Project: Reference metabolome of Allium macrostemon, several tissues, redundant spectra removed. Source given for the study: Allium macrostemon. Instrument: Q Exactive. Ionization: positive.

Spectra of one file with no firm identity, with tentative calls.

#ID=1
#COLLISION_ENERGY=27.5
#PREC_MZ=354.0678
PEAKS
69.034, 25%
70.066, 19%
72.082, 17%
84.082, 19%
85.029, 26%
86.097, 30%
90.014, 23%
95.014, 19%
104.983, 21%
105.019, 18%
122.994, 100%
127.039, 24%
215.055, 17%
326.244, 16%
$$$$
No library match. Ranked ion formulas (unconfirmed): C12H20NO7S2+ 0.16. By mass alone: 127.039 C6H7O3+, 105.019 C3H5O4+, 86.097 C5H12N+, 85.029 C4H5O2+.

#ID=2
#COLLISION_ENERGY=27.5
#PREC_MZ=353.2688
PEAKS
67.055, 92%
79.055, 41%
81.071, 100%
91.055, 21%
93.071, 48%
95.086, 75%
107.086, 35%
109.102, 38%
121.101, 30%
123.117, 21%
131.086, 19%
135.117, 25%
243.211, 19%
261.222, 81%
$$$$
Tentatively the lipid MG 18:3 (C21H36O4, [M+H]+).
Assigned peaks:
- m/z 67.055 C5H7+
- m/z 79.055 C6H7+
- m/z 81.071 C6H9+
- m/z 91.055 C7H7+
- m/z 93.071 C7H9+
- m/z 95.086 C7H11+
- m/z 107.086 C8H11+
- m/z 109.102 C8H13+
- m/z 121.101 C9H13+
- m/z 123.117 C9H15+
- m/z 131.086 C10H11+
- m/z 135.117 C10H15+
- m/z 243.211 C18H27+
- m/z 261.222 C18H29O+ (C3H8O3 lost)

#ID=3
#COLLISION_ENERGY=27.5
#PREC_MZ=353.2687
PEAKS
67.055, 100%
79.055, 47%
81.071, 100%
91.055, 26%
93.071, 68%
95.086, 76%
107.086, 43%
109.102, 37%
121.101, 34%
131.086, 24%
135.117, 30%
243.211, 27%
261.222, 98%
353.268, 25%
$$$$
Tentatively the lipid MG 18:3 (C21H36O4, [M+H]+).
Assigned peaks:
- m/z 67.055 C5H7+
- m/z 79.055 C6H7+
- m/z 81.071 C6H9+
- m/z 91.055 C7H7+
- m/z 93.071 C7H9+
- m/z 95.086 C7H11+
- m/z 107.086 C8H11+
- m/z 109.102 C8H13+
- m/z 121.101 C9H13+
- m/z 131.086 C10H11+
- m/z 135.117 C10H15+
- m/z 243.211 C18H27+
- m/z 261.222 C18H29O+ (C3H8O3 lost)
- m/z 353.268 precursor

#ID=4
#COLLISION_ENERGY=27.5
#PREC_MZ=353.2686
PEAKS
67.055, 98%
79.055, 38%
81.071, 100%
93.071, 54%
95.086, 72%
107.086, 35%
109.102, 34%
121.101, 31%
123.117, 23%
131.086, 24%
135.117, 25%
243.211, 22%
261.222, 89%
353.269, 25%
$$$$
Tentatively the lipid MG 18:3 (C21H36O4, [M+H]+).
Assigned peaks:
- m/z 67.055 C5H7+
- m/z 79.055 C6H7+
- m/z 81.071 C6H9+
- m/z 93.071 C7H9+
- m/z 95.086 C7H11+
- m/z 107.086 C8H11+
- m/z 109.102 C8H13+
- m/z 121.101 C9H13+
- m/z 123.117 C9H15+
- m/z 131.086 C10H11+
- m/z 135.117 C10H15+
- m/z 243.211 C18H27+
- m/z 261.222 C18H29O+ (C3H8O3 lost)
- m/z 353.269 precursor

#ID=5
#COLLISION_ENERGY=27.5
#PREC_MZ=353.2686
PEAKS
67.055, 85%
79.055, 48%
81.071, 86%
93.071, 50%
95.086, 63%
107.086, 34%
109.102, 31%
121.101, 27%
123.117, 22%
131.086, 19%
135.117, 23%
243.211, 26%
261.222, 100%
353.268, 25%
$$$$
Tentatively the lipid MG 18:3 (C21H36O4, [M+H]+).
Assigned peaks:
- m/z 67.055 C5H7+
- m/z 79.055 C6H7+
- m/z 81.071 C6H9+
- m/z 93.071 C7H9+
- m/z 95.086 C7H11+
- m/z 107.086 C8H11+
- m/z 109.102 C8H13+
- m/z 121.101 C9H13+
- m/z 123.117 C9H15+
- m/z 131.086 C10H11+
- m/z 135.117 C10H15+
- m/z 243.211 C18H27+
- m/z 261.222 C18H29O+ (C3H8O3 lost)
- m/z 353.268 precursor

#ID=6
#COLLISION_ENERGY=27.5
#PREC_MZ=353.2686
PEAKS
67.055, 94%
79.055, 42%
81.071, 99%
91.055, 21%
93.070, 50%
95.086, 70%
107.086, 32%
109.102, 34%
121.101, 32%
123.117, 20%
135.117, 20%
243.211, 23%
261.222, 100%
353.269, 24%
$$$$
Tentatively the lipid MG 18:3 (C21H36O4, [M+H]+).
Assigned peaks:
- m/z 67.055 C5H7+
- m/z 79.055 C6H7+
- m/z 81.071 C6H9+
- m/z 91.055 C7H7+
- m/z 93.070 C7H9+
- m/z 95.086 C7H11+
- m/z 107.086 C8H11+
- m/z 109.102 C8H13+
- m/z 121.101 C9H13+
- m/z 123.117 C9H15+
- m/z 135.117 C10H15+
- m/z 243.211 C18H27+
- m/z 261.222 C18H29O+ (C3H8O3 lost)
- m/z 353.269 precursor

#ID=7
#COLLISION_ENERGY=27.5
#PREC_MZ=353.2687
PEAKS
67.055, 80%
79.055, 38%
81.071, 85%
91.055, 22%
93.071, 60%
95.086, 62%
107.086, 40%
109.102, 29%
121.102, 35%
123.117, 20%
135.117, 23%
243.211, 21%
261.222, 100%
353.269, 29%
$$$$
Tentatively the lipid MG 18:3 (C21H36O4, [M+H]+).
Assigned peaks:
- m/z 67.055 C5H7+
- m/z 79.055 C6H7+
- m/z 81.071 C6H9+
- m/z 91.055 C7H7+
- m/z 93.071 C7H9+
- m/z 95.086 C7H11+
- m/z 107.086 C8H11+
- m/z 109.102 C8H13+
- m/z 121.102 C9H13+
- m/z 123.117 C9H15+
- m/z 135.117 C10H15+
- m/z 243.211 C18H27+
- m/z 261.222 C18H29O+ (C3H8O3 lost)
- m/z 353.269 precursor

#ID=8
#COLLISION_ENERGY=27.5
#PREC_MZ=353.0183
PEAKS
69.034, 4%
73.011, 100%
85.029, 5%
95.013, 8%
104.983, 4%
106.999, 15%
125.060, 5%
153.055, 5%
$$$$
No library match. No confident formula. By mass alone: 153.055 C8H9O3+, 95.013 C5H3O2+.

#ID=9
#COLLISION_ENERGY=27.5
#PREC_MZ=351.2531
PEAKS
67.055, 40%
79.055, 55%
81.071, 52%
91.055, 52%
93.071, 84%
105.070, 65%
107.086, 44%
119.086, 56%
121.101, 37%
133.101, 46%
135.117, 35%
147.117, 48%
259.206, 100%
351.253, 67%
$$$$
Tentatively the lipid MG 18:4 (C21H34O4, [M+H]+).
Assigned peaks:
- m/z 67.055 C5H7+
- m/z 79.055 C6H7+
- m/z 81.071 C6H9+
- m/z 91.055 C7H7+
- m/z 93.071 C7H9+
- m/z 105.070 C8H9+
- m/z 107.086 C8H11+
- m/z 119.086 C9H11+
- m/z 121.101 C9H13+
- m/z 133.101 C10H13+
- m/z 135.117 C10H15+
- m/z 147.117 C11H15+
- m/z 259.206 C18H27O+ (C3H8O3 lost)
- m/z 351.253 precursor

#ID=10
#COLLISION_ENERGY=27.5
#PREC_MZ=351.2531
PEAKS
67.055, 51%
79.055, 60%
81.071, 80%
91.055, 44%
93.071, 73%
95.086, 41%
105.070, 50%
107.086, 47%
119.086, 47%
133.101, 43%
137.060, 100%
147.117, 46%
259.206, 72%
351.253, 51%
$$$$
Tentatively the lipid MG 18:4 (C21H34O4, [M+H]+).
Assigned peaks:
- m/z 67.055 C5H7+
- m/z 79.055 C6H7+
- m/z 81.071 C6H9+
- m/z 91.055 C7H7+
- m/z 93.071 C7H9+
- m/z 95.086 C7H11+
- m/z 105.070 C8H9+
- m/z 107.086 C8H11+
- m/z 119.086 C9H11+
- m/z 133.101 C10H13+
- m/z 137.060 C8H9O2+
- m/z 147.117 C11H15+
- m/z 259.206 C18H27O+ (C3H8O3 lost)
- m/z 351.253 precursor

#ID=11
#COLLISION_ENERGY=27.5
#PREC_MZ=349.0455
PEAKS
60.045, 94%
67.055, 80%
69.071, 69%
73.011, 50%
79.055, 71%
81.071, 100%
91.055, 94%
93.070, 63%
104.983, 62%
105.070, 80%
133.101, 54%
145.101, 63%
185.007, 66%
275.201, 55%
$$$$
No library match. No confident formula. By mass alone: 145.101 C11H13+, 133.101 C10H13+, 105.070 C8H9+, 93.070 C7H9+, 91.055 C7H7+.

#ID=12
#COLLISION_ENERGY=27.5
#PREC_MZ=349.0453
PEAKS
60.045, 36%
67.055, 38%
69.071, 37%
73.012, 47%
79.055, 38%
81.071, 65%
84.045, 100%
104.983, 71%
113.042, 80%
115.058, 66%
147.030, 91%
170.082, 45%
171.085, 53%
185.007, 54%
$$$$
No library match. No confident formula. By mass alone: 170.082 C8H12NO3+.

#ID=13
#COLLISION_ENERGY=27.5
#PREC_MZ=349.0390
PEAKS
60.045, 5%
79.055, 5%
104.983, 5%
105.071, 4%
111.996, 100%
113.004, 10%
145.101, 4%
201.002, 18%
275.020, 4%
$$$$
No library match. Ranked ion formulas (unconfirmed): C11H18NaO7S2+ 0.09.

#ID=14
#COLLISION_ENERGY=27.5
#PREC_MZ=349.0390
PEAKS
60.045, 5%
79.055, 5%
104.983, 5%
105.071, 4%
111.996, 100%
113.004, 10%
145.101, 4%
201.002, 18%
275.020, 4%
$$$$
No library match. Ranked ion formulas (unconfirmed): C11H18NaO7S2+ 0.09.

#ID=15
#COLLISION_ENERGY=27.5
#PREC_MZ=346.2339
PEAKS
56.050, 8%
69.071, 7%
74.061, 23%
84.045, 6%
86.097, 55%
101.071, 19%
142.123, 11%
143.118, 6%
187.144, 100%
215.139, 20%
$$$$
[M+H]+ of C16H31N3O5; a weak lead is Thr-Leu-Ile, CCC(C)C(NC(=O)C(CC(C)C)NC(=O)C(N)C(C)O)C(=O)O or something close to it. Likely class: Polypeptides.
Assigned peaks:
- m/z 56.050 C3H6N+
- m/z 69.071 C5H9+
- m/z 74.061 C3H8NO+
- m/z 84.045 C4H6NO+
- m/z 86.097 C5H12N+
- m/z 101.071 C4H9N2O+
- m/z 142.123 C8H16NO+
- m/z 143.118 C7H15N2O+
- m/z 187.144 C9H19N2O2+
- m/z 215.139 C10H19N2O3+
Candidates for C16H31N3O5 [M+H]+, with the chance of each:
- 0.13 Thr-Ile-Ile, CCC(C)C(NC(=O)C(NC(=O)C(N)C(C)O)C(C)CC)C(=O)O
- 0.07 Thr-Ile-Leu, CCC(C)C(NC(=O)C(N)C(C)O)C(=O)NC(CC(C)C)C(=O)O
- 0.05 Thr-Leu-Ile, CCC(C)C(NC(=O)C(CC(C)C)NC(=O)C(N)C(C)O)C(=O)O
- 0.75 other

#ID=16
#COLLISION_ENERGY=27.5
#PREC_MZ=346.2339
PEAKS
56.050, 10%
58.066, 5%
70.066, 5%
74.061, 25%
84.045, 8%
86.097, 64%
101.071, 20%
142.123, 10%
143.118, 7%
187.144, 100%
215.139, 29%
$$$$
[M+H]+ of C16H31N3O5; a weak lead is Thr-Leu-Ile, CCC(C)C(NC(=O)C(CC(C)C)NC(=O)C(N)C(C)O)C(=O)O or something close to it.
Assigned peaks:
- m/z 56.050 C3H6N+
- m/z 58.066 C3H8N+
- m/z 70.066 C4H8N+
- m/z 74.061 C3H8NO+
- m/z 84.045 C4H6NO+
- m/z 86.097 C5H12N+
- m/z 101.071 C4H9N2O+
- m/z 142.123 C8H16NO+
- m/z 143.118 C7H15N2O+
- m/z 187.144 C9H19N2O2+
- m/z 215.139 C10H19N2O3+
Candidates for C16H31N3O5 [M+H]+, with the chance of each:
- 0.13 Thr-Ile-Ile, CCC(C)C(NC(=O)C(NC(=O)C(N)C(C)O)C(C)CC)C(=O)O
- 0.07 Thr-Ile-Leu, CCC(C)C(NC(=O)C(N)C(C)O)C(=O)NC(CC(C)C)C(=O)O
- 0.05 Thr-Leu-Ile, CCC(C)C(NC(=O)C(CC(C)C)NC(=O)C(N)C(C)O)C(=O)O
- 0.75 other

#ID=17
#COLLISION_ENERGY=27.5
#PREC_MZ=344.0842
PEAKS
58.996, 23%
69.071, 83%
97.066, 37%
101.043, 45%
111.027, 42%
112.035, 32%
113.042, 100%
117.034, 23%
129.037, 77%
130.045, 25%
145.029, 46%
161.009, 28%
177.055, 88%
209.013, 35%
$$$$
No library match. No confident formula.

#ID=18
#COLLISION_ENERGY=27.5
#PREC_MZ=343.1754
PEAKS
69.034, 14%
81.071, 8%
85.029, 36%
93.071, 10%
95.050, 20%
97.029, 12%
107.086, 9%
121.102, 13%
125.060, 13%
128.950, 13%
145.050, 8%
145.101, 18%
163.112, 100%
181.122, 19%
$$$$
Likely formula C17H26O7 ([M+H]+, ion C17H27O7+).
Assigned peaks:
- m/z 69.034 C4H5O+
- m/z 81.071 C6H9+
- m/z 85.029 C4H5O2+
- m/z 93.071 C7H9+
- m/z 95.050 C6H7O+
- m/z 97.029 C5H5O2+
- m/z 107.086 C8H11+
- m/z 121.102 C9H13+
- m/z 125.060 C7H9O2+
- m/z 145.050 C6H9O4+
- m/z 145.101 C11H13+
- m/z 163.112 C11H15O+
- m/z 181.122 C11H17O2+
Candidates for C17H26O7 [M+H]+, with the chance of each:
- 0.13 Jasmolone glucoside, CCC=CCC1=C(C)C(OC2OC(CO)C(O)C(O)C2O)CC1=O
- 0.87 other

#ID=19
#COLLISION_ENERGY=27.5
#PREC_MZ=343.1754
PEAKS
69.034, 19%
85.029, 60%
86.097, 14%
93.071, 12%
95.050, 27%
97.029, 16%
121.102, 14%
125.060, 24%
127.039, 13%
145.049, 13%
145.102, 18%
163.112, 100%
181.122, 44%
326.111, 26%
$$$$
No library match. No confident formula. Losses from the precursor: C6H10O5 to 181.122, C6H12O6 to 163.112. By mass alone: 163.112 C11H15O+, 145.102 C11H13+, 145.049 C6H9O4+, 127.039 C6H7O3+, 125.060 C7H9O2+, 121.102 C9H13+, 97.029 C5H5O2+.

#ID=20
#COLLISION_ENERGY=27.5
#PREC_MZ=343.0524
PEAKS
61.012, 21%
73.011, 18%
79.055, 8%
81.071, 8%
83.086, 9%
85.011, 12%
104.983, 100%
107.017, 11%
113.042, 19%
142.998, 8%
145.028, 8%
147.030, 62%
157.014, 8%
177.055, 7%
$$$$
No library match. No confident formula. By mass alone: 142.998 C5H3O5+.

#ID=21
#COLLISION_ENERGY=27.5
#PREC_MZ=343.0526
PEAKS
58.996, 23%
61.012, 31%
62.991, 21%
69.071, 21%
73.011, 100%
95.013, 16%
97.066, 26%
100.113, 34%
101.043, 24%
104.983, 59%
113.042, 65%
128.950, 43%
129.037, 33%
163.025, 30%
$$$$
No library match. No confident formula. By mass alone: 100.113 C6H14N+, 95.013 C5H3O2+.

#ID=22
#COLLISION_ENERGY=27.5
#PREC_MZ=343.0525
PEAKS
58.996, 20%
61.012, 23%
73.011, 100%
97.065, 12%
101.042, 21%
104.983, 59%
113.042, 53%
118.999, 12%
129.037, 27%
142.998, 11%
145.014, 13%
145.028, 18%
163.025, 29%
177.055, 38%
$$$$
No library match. No confident formula. By mass alone: 97.065 C6H9O+.

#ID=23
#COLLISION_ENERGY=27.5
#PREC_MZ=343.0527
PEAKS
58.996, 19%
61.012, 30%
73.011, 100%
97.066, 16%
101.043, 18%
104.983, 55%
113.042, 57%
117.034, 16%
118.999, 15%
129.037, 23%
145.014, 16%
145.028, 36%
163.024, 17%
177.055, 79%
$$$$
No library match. No confident formula.

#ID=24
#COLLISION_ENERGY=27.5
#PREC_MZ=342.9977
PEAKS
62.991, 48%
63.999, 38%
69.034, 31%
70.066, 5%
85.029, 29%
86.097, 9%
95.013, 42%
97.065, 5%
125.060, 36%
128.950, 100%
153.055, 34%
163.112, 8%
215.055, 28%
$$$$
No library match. No confident formula. By mass alone: 125.060 C7H9O2+, 95.013 C5H3O2+.

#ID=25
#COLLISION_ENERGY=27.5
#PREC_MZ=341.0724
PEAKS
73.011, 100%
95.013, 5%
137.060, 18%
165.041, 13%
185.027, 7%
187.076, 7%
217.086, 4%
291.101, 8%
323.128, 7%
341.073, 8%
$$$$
Tentative composition C12H21O7S2+.
Assigned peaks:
- m/z 73.011 C3H5S+
- m/z 95.013 C5H3O2+
- m/z 137.060 C8H9O2+
- m/z 165.041 C6H13OS2+
- m/z 185.027 C8H9O3S+
- m/z 187.076 C12H11O2+
- m/z 341.073 precursor

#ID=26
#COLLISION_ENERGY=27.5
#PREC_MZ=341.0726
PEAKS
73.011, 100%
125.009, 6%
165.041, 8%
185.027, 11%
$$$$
Tentative composition C12H21O7S2+.
Assigned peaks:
- m/z 73.011 C3H5S+
- m/z 165.041 C6H13OS2+
- m/z 185.027 C8H9O3S+

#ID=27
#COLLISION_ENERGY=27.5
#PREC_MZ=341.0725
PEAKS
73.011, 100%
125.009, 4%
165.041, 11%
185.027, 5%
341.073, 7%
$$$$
Tentative composition C12H21O7S2+.
Assigned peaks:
- m/z 73.011 C3H5S+
- m/z 125.009 C3H9OS2+
- m/z 165.041 C6H13OS2+
- m/z 185.027 C8H9O3S+
- m/z 341.073 precursor

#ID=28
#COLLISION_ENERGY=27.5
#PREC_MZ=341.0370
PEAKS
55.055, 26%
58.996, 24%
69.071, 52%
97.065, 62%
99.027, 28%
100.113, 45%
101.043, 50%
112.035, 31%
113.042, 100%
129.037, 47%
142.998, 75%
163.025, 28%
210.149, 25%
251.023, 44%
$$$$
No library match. No confident formula. By mass alone: 100.113 C6H14N+, 97.065 C6H9O+.

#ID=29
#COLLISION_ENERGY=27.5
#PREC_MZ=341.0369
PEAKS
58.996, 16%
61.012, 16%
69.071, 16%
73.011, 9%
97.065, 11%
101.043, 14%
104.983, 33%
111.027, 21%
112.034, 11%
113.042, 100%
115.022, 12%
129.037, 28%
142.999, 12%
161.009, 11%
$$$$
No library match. Ranked ion formulas (unconfirmed): C11H17O8S2+ 0.11. By mass alone: 97.065 C6H9O+.
